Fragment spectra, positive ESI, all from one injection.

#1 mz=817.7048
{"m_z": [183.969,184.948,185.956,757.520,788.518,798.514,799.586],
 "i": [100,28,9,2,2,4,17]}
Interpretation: Ion formula probably C47H96N2O6P+. The selected precursor is its M+2 isotope peak. tR 23.6 min.

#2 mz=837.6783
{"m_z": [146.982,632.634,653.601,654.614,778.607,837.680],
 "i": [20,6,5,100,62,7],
 "ion": ["C2H5NaO4P+","","","C42H81NNaO2+","C44H86NNaO6P+ loss of C3H9N","precursor"]}
Interpretation: Likely the lipid SM 42:1;O2 (C47H95N2O6P, [M+Na]+). (p = 0.87). tR 23.6 min.

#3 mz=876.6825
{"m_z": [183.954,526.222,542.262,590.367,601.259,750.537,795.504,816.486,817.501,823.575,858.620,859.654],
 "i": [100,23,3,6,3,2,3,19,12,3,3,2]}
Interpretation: Ion formula probably C52H95NO7P+. This scan alone may not settle the call. tR 23.7 min.

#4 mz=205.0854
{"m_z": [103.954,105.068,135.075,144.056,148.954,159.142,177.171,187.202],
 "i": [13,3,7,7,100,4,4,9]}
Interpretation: Ion formula probably C12H13O3+. Much of the strong signal is not assigned to this ion. tR 23.7 min.

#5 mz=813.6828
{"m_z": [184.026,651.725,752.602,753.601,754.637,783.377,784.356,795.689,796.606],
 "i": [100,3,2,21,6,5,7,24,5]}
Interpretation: Ion formula probably C47H94N2O6P+. This scan alone may not settle the call. tR 23.7 min.

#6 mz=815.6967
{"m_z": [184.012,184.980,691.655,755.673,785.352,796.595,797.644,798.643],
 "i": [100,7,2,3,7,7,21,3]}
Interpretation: A weak lead: SM 42:1;O2, C47H95N2O6P, [M+H]+. This scan alone may not settle the call. (p = 0.68). tR 23.8 min.

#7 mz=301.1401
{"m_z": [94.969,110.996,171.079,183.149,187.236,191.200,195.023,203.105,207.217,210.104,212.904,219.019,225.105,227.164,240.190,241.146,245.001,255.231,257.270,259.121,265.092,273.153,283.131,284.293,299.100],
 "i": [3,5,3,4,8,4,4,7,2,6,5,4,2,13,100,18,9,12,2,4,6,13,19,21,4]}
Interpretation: The ion is C16H22NaO4+. This ion alone may not settle the call. tR 23.8 min.

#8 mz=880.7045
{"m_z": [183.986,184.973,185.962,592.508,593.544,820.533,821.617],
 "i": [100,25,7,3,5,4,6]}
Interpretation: Ion formula probably C52H97NO7P+. The selected precursor is its M+2 isotope peak. tR 23.9 min.

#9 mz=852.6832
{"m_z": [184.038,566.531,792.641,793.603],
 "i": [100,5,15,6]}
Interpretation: Ion formula probably C50H95NO7P+. This scan alone may not settle the call. tR 23.9 min.

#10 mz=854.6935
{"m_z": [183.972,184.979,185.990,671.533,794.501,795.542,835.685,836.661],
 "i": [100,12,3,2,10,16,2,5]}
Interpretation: Ion formula probably C50H97NO7P+. This scan alone may not settle the call. tR 23.9 min.

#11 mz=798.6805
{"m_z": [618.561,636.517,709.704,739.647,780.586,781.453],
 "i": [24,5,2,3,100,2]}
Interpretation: The ion is C47H92NO8+. This scan alone may not settle the call. tR 24.0 min.

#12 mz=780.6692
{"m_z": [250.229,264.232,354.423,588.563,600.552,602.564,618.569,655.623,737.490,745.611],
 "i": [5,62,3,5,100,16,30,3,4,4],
 "ion": ["","C17H30NO+","","","","C40H74O3+•","C36H76NO6+","","",""]}
Interpretation: The ion is C47H90NO7+. Likely class: Sphingolipids. This scan alone may not settle the call. (p = 0.98). tR 24.0 min.

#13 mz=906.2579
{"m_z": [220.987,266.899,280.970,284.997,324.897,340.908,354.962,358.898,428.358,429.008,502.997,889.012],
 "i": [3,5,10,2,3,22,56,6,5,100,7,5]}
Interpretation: Reads as siloxane background ion. This scan alone may not settle the call. (p = 0.93). tR 24.0 min.

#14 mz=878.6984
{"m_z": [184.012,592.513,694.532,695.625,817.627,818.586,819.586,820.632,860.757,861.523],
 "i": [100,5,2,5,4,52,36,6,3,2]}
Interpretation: Ion formula probably C52H97NO7P+. This scan alone may not settle the call. (p = 0.79). tR 24.0 min.

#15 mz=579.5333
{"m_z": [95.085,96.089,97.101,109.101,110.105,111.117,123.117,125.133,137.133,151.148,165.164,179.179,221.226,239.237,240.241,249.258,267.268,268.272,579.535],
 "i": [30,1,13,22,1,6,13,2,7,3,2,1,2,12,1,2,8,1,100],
 "ion": ["C7H11+","","C7H13+","C8H13+","","C8H15+","C9H15+","C9H17+","C10H17+","C11H19+","C12H21+","","C16H29+","C16H31O+","","C18H33+","C18H35O+","","precursor"]}
Interpretation: Ion formula probably C37H71O4+. tR 24.1 min.

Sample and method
Instrument: LTQ Velos ETD
This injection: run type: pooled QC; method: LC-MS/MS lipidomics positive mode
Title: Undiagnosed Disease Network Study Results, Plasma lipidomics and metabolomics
